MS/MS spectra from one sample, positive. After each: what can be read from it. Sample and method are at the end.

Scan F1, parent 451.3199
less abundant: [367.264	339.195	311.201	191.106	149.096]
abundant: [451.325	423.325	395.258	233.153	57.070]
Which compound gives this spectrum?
Likely formula C30H42O3 ([M+H]+, ion C30H43O3+). Eluted at 7.7 min.
Ranked candidates for C30H42O3 [M+H]+: CC(C)(C)C1=CC(=CC(=O)c2cc(C(C)(C)C)c(O)c(C(C)(C)C)c2)C=C(C(C)(C)C)C1=O 0.39; CC(C)(C)c1cc2c(c(C(C)(C)C)c1)OC(=O)C2c1cc(C(C)(C)C)c(O)c(C(C)(C)C)c1 0.06; CC(C)(C)c1cc2c(c(C(C)(C)C)c1)OC1OC2Oc2c1cc(C(C)(C)C)cc2C(C)(C)C 0.06; other 0.49
Fragment ions: m/z 57.070 C4H9+; m/z 149.096 C10H13O+; m/z 191.106 C12H15O2+; m/z 233.153 C15H21O2+; m/z 311.201 C21H27O2+; m/z 339.195 C22H27O3+; m/z 367.264 C25H35O2+ (C5H8O lost); m/z 395.258 C26H35O3+ (C4H8 lost); m/z 423.325 C29H43O2+ (CO lost); m/z 451.325 C30H43O3+ precursor

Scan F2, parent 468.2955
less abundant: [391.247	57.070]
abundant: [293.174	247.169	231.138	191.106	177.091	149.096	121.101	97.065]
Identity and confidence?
Likely formula C25H38O7 ([M+NH4]+, ion C25H42NO7+). Eluted at 7.7 min.
Fragment ions: m/z 57.070 C4H9+; m/z 97.065 C6H9O+; m/z 121.101 C9H13+; m/z 149.096 C10H13O+; m/z 177.091 C11H13O2+; m/z 191.106 C12H15O2+; m/z 231.138 C15H19O2+; m/z 247.169 C16H23O2+; m/z 293.174 C17H25O4+; m/z 391.247 C23H35O5+ (C2H7NO2 lost)

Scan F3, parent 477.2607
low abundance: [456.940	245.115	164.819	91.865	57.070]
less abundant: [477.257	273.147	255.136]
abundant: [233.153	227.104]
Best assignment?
Best ion formula, uncertain: C28H38NaO5+. This ion alone may not settle the call. Eluted at 7.7 min.
Fragment ions: m/z 227.104 C13H16NaO2+; m/z 233.153 C15H21O2+; m/z 255.136 C15H20NaO2+; m/z 273.147 C15H22NaO3+; m/z 477.257 C28H38NaO5+ precursor

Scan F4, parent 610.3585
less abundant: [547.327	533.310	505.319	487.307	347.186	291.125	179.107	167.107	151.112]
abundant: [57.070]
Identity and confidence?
Fragments with one fitting formula: 151.112 C10H15O+. Eluted at 7.8 min.

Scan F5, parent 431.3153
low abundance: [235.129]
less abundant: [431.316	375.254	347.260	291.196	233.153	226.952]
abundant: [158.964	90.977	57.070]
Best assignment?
Best ion formula, uncertain: C27H43O4+. This ion alone may not settle the call. Eluted at 7.8 min.
Fragment ions: m/z 57.070 C4H9+; m/z 233.153 C15H21O2+; m/z 291.196 C18H27O3+; m/z 375.254 C23H35O4+ (C4H8 lost); m/z 431.316 C27H43O4+ precursor

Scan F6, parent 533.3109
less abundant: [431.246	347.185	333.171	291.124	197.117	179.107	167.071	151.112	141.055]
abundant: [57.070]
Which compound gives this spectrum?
Best ion formula, uncertain: C30H45O8+. Eluted at 7.8 min.
Fragment ions: m/z 57.070 C4H9+; m/z 141.055 C7H9O3+; m/z 151.112 C10H15O+; m/z 167.071 C9H11O3+; m/z 179.107 C11H15O2+; m/z 197.117 C11H17O3+; m/z 347.185 C20H27O5+

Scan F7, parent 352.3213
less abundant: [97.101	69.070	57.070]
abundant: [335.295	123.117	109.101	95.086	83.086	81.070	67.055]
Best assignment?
A weak lead: FA 22:3, C22H38O2, [M+NH4]+. Eluted at 7.8 min.
Fragment ions: m/z 57.070 C4H9+; m/z 67.055 C5H7+; m/z 69.070 C5H9+; m/z 81.070 C6H9+; m/z 83.086 C6H11+; m/z 95.086 C7H11+; m/z 97.101 C7H13+; m/z 109.101 C8H13+; m/z 123.117 C9H15+; m/z 335.295 C22H39O2+ (NH3 lost)

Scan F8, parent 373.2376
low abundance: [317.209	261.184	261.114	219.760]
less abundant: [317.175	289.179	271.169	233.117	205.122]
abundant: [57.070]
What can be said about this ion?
Likely formula C23H32O4 ([M+H]+, ion C23H33O4+). Eluted at 7.8 min.
Fragment ions: m/z 57.070 C4H9+; m/z 205.122 C13H17O2+; m/z 233.117 C14H17O3+; m/z 271.169 C18H23O2+; m/z 289.179 C18H25O3+ (C5H8O lost); m/z 317.175 C19H25O4+ (C4H8 lost)

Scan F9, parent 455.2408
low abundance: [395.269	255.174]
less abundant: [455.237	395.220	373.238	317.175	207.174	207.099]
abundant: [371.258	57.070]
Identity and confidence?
Best ion formula, uncertain: C25H36NaO6+. This ion alone may not settle the call. Eluted at 7.8 min.
Fragment ions: m/z 57.070 C4H9+; m/z 207.099 C10H16NaO3+; m/z 207.174 C14H23O+; m/z 255.174 C18H23O+; m/z 317.175 C19H25O4+; m/z 371.258 C24H35O3+ (CHNaO3 lost); m/z 373.238 C23H33O4+ (C2H3NaO2 lost); m/z 395.220 C23H32NaO4+ (C2H4O2 lost); m/z 455.237 C25H36NaO6+ precursor

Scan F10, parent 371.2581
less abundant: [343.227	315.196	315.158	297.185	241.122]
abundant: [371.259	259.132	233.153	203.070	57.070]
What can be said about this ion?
Likely formula C24H34O3 ([M+H]+, ion C24H35O3+). Eluted at 7.8 min.
Fragment ions: m/z 57.070 C4H9+; m/z 203.070 C12H11O3+; m/z 233.153 C15H21O2+; m/z 241.122 C16H17O2+; m/z 259.132 C16H19O3+; m/z 297.185 C20H25O2+ (C4H10O lost); m/z 315.196 C20H27O3+ (C4H8 lost); m/z 343.227 C22H31O3+ (C2H4 lost); m/z 371.259 C24H35O3+ precursor

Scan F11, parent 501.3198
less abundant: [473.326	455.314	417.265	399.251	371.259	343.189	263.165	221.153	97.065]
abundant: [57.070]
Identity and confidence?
Likely formula C30H44O6 ([M+H]+, ion C30H45O6+). Eluted at 7.9 min.
Fragment ions: m/z 57.070 C4H9+; m/z 97.065 C6H9O+; m/z 221.153 C14H21O2+; m/z 263.165 C16H23O3+; m/z 371.259 C24H35O3+; m/z 417.265 C25H37O5+ (C5H8O lost); m/z 455.314 C29H43O4+ (CH2O2 lost); m/z 473.326 C29H45O5+ (CO lost)

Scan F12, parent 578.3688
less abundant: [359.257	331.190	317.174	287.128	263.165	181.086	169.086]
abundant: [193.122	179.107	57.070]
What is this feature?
Likely formula C32H48O8 ([M+NH4]+, ion C32H52NO8+). Eluted at 7.9 min.
Fragment ions: m/z 57.070 C4H9+; m/z 169.086 C9H13O3+; m/z 179.107 C11H15O2+; m/z 181.086 C10H13O3+; m/z 193.122 C12H17O2+; m/z 263.165 C16H23O3+; m/z 287.128 C17H19O4+; m/z 317.174 C19H25O4+; m/z 331.190 C20H27O4+; m/z 359.257 C23H35O3+

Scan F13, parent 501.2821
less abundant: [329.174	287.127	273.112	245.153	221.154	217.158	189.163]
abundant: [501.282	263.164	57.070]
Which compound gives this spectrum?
Best ion formula, uncertain: C27H42NaO7+. This scan alone may not settle the call. Eluted at 7.9 min.
Ranked candidates for C27H42O7 [M+Na]+: 20,21-didehydroacutiphycin, CC=CCCC1CC=C(C)C(O)C(C)(C)C(=O)C(C)C=C(C)C2CC(O)CC(O)(CC(=O)O1)O2 0.11; other 0.89
Fragment ions: m/z 57.070 C4H9+; m/z 189.163 C14H21+; m/z 217.158 C15H21O+; m/z 221.154 C14H21O2+; m/z 245.153 C16H21O2+; m/z 263.164 C16H23O3+; m/z 273.112 C16H17O4+; m/z 287.127 C17H19O4+; m/z 329.174 C20H25O4+; m/z 501.282 C27H42NaO7+ precursor

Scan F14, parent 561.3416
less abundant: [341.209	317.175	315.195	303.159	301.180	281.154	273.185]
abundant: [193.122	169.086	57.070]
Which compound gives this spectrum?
Likely formula C32H48O8 ([M+H]+, ion C32H49O8+). Eluted at 7.9 min.
Fragment ions: m/z 57.070 C4H9+; m/z 169.086 C9H13O3+; m/z 193.122 C12H17O2+; m/z 273.185 C18H25O2+; m/z 281.154 C19H21O2+; m/z 301.180 C19H25O3+; m/z 303.159 C18H23O4+; m/z 315.195 C20H27O3+; m/z 317.175 C19H25O4+

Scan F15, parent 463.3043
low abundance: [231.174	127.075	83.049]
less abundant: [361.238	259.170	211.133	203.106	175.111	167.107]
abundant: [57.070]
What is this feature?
Candidate ion formulas, none certain: C27H43O6+ 0.41. Fragments with one fitting formula: 167.107 C10H15O2+, 57.070 C4H9+. Eluted at 7.9 min.

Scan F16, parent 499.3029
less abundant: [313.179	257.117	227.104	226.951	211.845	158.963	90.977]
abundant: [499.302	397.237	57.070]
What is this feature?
Best ion formula, uncertain: C28H44NaO6+. Eluted at 7.9 min.
Fragment ions: m/z 57.070 C4H9+; m/z 227.104 C13H16NaO2+; m/z 257.117 C16H17O3+; m/z 397.237 C25H33O4+; m/z 499.302 C28H44NaO6+ precursor

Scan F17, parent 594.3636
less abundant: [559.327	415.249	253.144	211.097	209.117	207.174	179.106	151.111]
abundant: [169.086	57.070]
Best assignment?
Precursor loses H2O + NH3 to 559.327. Fragments with one fitting formula: 151.111 C10H15O+, 57.070 C4H9+. Eluted at 8.0 min.

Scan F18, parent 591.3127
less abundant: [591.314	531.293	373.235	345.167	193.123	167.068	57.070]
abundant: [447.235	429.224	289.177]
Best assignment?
Likely formula C30H48O10 ([M+Na]+, ion C30H48NaO10+). Eluted at 8.0 min.
Fragment ions: m/z 57.070 C4H9+; m/z 167.068 C7H12NaO3+; m/z 193.123 C12H17O2+; m/z 289.177 C16H26NaO3+; m/z 345.167 C18H26NaO5+; m/z 373.235 C21H34NaO4+; m/z 429.224 C23H34NaO6+; m/z 447.235 C23H36NaO7+; m/z 531.293 C28H44NaO8+ (C2H4O2 lost); m/z 591.314 C30H48NaO10+ precursor

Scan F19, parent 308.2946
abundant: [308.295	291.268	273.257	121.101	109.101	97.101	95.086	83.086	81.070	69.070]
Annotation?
Likely formula C20H37NO ([M+H]+, ion C20H38NO+). Eluted at 8.1 min.
Fragment ions: m/z 69.070 C5H9+; m/z 81.070 C6H9+; m/z 83.086 C6H11+; m/z 95.086 C7H11+; m/z 97.101 C7H13+; m/z 109.101 C8H13+; m/z 121.101 C9H13+; m/z 273.257 C20H33+ (H2O + NH3 lost); m/z 291.268 C20H35O+ (NH3 lost); m/z 308.295 C20H38NO+ precursor

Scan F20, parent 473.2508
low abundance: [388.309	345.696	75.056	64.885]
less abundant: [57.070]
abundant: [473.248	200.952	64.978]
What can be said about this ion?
Fragments with one fitting formula: 75.056 C2H7N2O+, 57.070 C4H9+. Eluted at 8.1 min.

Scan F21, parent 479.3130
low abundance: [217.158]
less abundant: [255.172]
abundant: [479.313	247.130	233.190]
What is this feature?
Best ion formula, uncertain: C29H44NaO4+. Class: Steroids and steroid derivatives. This scan alone may not settle the call. Eluted at 8.1 min.
Fragment ions: m/z 233.190 C16H25O+; m/z 247.130 C13H20NaO3+; m/z 255.172 C16H24NaO+; m/z 479.313 C29H44NaO4+ precursor

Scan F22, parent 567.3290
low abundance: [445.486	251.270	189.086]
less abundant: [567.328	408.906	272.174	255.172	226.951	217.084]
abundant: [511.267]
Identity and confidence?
Candidate ion formulas, none certain: C32H48NaO7+ 0.32. Precursor loses C4H8 to 511.267. Eluted at 8.1 min.

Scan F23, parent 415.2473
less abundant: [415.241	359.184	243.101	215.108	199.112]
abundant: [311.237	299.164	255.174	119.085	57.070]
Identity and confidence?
Likely formula C25H34O5 ([M+H]+, ion C25H35O5+). Eluted at 8.1 min.
Fragment ions: m/z 57.070 C4H9+; m/z 119.085 C9H11+; m/z 199.112 C14H15O+; m/z 243.101 C15H15O3+; m/z 255.174 C18H23O+; m/z 299.164 C19H23O3+; m/z 311.237 C22H31O+

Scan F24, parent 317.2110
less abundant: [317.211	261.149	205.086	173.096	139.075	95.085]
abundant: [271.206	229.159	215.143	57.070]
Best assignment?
Likely formula C20H28O3 ([M+H]+, ion C20H29O3+). Eluted at 8.1 min.
Fragment ions: m/z 57.070 C4H9+; m/z 95.085 C7H11+; m/z 139.075 C8H11O2+; m/z 173.096 C12H13O+; m/z 205.086 C12H13O3+; m/z 215.143 C15H19O+; m/z 229.159 C16H21O+ (C4H8O2 lost); m/z 261.149 C16H21O3+ (C4H8 lost); m/z 271.206 C19H27O+ (CH2O2 lost); m/z 317.211 C20H29O3+ precursor

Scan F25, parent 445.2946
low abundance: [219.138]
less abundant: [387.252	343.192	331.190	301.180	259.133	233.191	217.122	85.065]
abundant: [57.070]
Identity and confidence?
Best ion formula, uncertain: C27H41O5+. Eluted at 8.1 min.
Fragment ions: m/z 57.070 C4H9+; m/z 85.065 C5H9O+; m/z 217.122 C14H17O2+; m/z 219.138 C14H19O2+; m/z 233.191 C16H25O+; m/z 259.133 C16H19O3+; m/z 301.180 C19H25O3+; m/z 331.190 C20H27O4+; m/z 387.252 C24H35O4+ (C3H6O lost)

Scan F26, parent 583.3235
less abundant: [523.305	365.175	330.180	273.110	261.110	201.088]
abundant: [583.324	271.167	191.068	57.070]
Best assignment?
Likely formula C32H48O8 ([M+Na]+, ion C32H48NaO8+). Eluted at 8.2 min.
Ranked candidates for C32H48O8 [M+Na]+: Dihydrocucurbitacin b, CC(=O)OC(C)(C)CCC(=O)C(C)(O)C1C(O)CC2(C)C3CC=C4C(CC(O)C(=O)C4(C)C)C3(C)C(=O)CC12C 0.11; Cucurbitacin c, CC(=O)OC(C)(C)C=CC(=O)C(C)(O)C1C(O)CC2(C)C3CC=C4C(CCC(O)C4(C)C)C3(CO)C(=O)CC12C 0.04; Cucurbitacin q1, CC(=O)OC(C)(C)C=CC(=O)C(C)(O)C1C(O)CC2(C)C3CC=C4C(CC(O)C(O)C4(C)C)C3(C)C(=O)CC12C 0.04; other 0.81
Fragment ions: m/z 57.070 C4H9+; m/z 191.068 C9H12NaO3+; m/z 201.088 C11H14NaO2+; m/z 261.110 C13H18NaO4+; m/z 271.167 C16H24NaO2+; m/z 273.110 C14H18NaO4+; m/z 330.180 C18H27NaO4+•; m/z 523.305 C32H43O6+ (H5NaO2 lost); m/z 583.324 C32H48NaO8+ precursor

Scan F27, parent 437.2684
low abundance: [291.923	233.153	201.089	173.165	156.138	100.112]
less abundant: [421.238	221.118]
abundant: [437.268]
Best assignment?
Fragments with one fitting formula: 173.165 C9H21N2O+, 156.138 C9H18NO+, 100.112 C6H14N+. Eluted at 8.2 min.

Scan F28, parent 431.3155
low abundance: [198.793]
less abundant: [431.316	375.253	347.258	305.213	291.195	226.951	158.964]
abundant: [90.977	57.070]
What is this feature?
Composition C27H43O4+; not identified further. This scan alone may not settle the call. Eluted at 8.2 min.
Fragment ions: m/z 57.070 C4H9+; m/z 291.195 C18H27O3+; m/z 347.258 C22H35O3+ (C5H8O lost); m/z 375.253 C23H35O4+ (C4H8 lost); m/z 431.316 C27H43O4+ precursor

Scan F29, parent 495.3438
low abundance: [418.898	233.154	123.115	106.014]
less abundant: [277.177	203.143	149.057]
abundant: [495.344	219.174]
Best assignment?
Candidate ion formulas, none certain: C30H48NaO4+ 0.09. Eluted at 8.2 min.

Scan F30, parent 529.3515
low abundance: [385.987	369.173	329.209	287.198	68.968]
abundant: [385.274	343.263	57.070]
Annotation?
Likely formula C32H48O6 ([M+H]+, ion C32H49O6+). This ion alone may not settle the call. Eluted at 8.3 min.
Fragment ions: m/z 57.070 C4H9+; m/z 343.263 C23H35O2+; m/z 385.274 C25H37O3+

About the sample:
Source given for the study: environmental samples
Instrument: Q Exactive
Method: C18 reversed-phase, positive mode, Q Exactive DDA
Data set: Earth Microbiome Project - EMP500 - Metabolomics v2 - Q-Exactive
